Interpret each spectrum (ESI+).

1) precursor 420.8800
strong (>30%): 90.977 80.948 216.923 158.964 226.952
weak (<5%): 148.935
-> Likely inorganic or metal-containing ion. Confidence 0.80. RT 18 s.

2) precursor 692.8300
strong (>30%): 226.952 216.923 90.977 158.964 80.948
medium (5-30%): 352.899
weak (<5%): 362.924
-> Likely inorganic or metal-containing ion. Confidence 0.80. RT 18 s.

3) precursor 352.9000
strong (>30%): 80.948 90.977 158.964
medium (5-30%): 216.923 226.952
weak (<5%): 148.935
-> Likely inorganic or metal-containing ion. Confidence 0.80. RT 18 s.

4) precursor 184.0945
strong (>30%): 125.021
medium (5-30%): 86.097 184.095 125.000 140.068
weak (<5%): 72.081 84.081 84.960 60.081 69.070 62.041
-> Tentatively Carnitine, C[N+](C)(C)CC(O)CC(=O)O (C7H15NO3, [M+Na]+). Confidence 0.63. RT 19 s.
Peaks: 72.081: C4H10N+; 86.097: C5H12N+; 125.021: C4H6NaO3+; 140.068: C5H11NNaO2+; 184.095: C7H15NNaO3+ precursor
Ranked candidates for C7H16NO3 [M+Na]+: 0.63 Carnitine, C[N+](C)(C)CC(O)CC(=O)O; 0.37 none of these

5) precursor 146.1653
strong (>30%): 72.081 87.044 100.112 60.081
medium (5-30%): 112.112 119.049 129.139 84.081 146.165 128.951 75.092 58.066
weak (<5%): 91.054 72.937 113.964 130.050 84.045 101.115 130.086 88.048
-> Tentatively spermidine, NCCCCNCCCN (C7H19N3, [M+H]+). Class: Organonitrogen compounds. Confidence 0.65. RT 21 s.
Peaks: 58.066: C3H8N+; 60.081: C3H10N+; 72.081: C4H10N+; 75.092: C3H11N2+; 100.112: C6H14N+; 129.139: C7H17N2+; 146.165: C7H20N3+ precursor
Ranked candidates for C7H19N3 [M+H]+: 0.65 spermidine, NCCCCNCCCN; 0.35 none of these

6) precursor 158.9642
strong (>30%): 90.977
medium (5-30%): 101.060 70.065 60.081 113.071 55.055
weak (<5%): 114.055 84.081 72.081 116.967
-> Unknown. RT 21 s.

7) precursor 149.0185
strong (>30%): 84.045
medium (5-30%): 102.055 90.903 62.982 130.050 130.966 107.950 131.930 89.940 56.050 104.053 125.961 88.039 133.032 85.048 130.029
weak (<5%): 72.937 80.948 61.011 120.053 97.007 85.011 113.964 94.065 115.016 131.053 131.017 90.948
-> Likely inorganic or metal-containing ion. This scan alone may not settle the call. Confidence 0.78. RT 22 s.

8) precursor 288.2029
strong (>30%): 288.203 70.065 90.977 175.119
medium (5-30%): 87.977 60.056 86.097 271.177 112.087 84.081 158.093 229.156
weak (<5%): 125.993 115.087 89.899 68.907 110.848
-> [M+H]+ of C12H25N5O3; a weak lead is CCC(C)C(NC(=O)C(N)CCCN=C(N)N)C(=O)O or something close to it. Class: Carboxylic acids and derivatives. Confidence 0.66. RT 24 s.
Peaks: 70.065: C4H8N+; 84.081: C5H10N+; 86.097: C5H12N+; 112.087: C5H10N3+; 115.087: C5H11N2O+; 125.993: C3N3O3+; 158.093: C6H12N3O2+; 175.119: C6H15N4O2+; 229.156: C11H21N2O3+; 271.177: C12H23N4O3+; 288.203: C12H26N5O3+ precursor
Ranked candidates for C12H25N5O3 [M+H]+: 0.23 Arginylleucine, CC(C)CC(NC(=O)C(N)CCCNC(=N)N)C(=O)O; 0.03 CCC(C)C(NC(=O)C(N)CCCN=C(N)N)C(=O)O; 0.74 none of these

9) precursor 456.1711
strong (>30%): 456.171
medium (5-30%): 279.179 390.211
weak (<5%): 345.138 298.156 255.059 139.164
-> Likely formula C17H31N5O4S2 ([M+Na]+, ion C17H31N5NaO4S2+). This ion alone may not settle the call. Confidence 0.81. RT 24 s.
Peaks: 255.059: C9H16N2NaOS2+; 279.179: C12H24N4NaO2+; 298.156: C12H25N3NaO2S+; 345.138: C12H26N4NaO2S2+; 390.211: C17H29N5NaO4+; 456.171: C17H31N5NaO4S2+ precursor

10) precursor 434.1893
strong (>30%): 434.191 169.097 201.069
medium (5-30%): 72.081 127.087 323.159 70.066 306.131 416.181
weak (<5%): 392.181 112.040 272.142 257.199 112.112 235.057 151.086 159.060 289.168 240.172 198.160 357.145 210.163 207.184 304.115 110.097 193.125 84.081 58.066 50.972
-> Likely formula C17H31N5O4S2 ([M+H]+, ion C17H32N5O4S2+). Class: Carboxylic acids and derivatives. Confidence 0.85. RT 24 s.
Peaks: 70.066: C4H8N+; 72.081: C4H10N+; 110.097: C7H12N+; 112.040: C5H6NO2+; 112.112: C7H14N+; 127.087: C6H11N2O+; 151.086: C8H11N2O+; 169.097: C8H13N2O2+; 198.160: C10H20N3O+; 272.142: C12H22N3O2S+; 289.168: C12H25N4O2S+; 304.115: C12H22N3O2S2+; 306.131: C12H24N3O2S2+; 434.191: C17H32N5O4S2+ precursor

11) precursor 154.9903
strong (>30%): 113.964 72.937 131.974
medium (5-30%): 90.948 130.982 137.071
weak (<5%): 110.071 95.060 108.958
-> Likely inorganic or metal-containing ion. Confidence 0.80. RT 25 s.

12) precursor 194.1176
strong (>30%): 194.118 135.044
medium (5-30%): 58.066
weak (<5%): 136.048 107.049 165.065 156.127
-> Tentatively (4-carboxyphenyl)methyl-trimethylazanium, C[N+](C)(C)Cc1ccc(C(=O)O)cc1 (C11H16NO2, [M]+). Confidence 0.58. RT 26 s.
Peaks: 58.066: C3H8N+; 135.044: C8H7O2+; 194.118: C11H16NO2+ precursor
Ranked candidates for C11H16NO2 [M]+: 0.58 (4-carboxyphenyl)methyl-trimethylazanium, C[N+](C)(C)Cc1ccc(C(=O)O)cc1; 0.06 (3-carboxyphenyl)methyl-trimethylazanium, C[N+](C)(C)Cc1cccc(C(=O)O)c1; 0.36 none of these

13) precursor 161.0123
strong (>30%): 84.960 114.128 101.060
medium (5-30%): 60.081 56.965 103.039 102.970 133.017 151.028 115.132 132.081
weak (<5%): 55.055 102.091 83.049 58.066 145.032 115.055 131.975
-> Probably not a sample metabolite as such: calcium adduct ion, CaC4H9O4+. Confidence 0.59. RT 26 s.

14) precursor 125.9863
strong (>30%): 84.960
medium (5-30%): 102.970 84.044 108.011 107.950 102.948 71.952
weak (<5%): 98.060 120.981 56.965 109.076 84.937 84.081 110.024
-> Probably not a sample metabolite as such: calcium adduct ion, CaC3H4NO2+. Confidence 0.65. RT 27 s.

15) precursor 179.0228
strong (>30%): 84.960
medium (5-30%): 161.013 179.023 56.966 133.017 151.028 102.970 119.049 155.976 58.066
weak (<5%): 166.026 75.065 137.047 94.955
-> Probably not a sample metabolite as such: calcium adduct ion, CaC4H11O5+. Confidence 0.89. RT 27 s.

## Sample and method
Organism: Rattus
MS platform: Q Exactive
Preparation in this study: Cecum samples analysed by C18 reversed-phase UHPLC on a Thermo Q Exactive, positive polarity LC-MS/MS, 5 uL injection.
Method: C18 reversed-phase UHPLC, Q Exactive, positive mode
Material: cecum
Title: SEED - Rat Cecum
Keywords: SEED, CMI, rat, cecum
Accession: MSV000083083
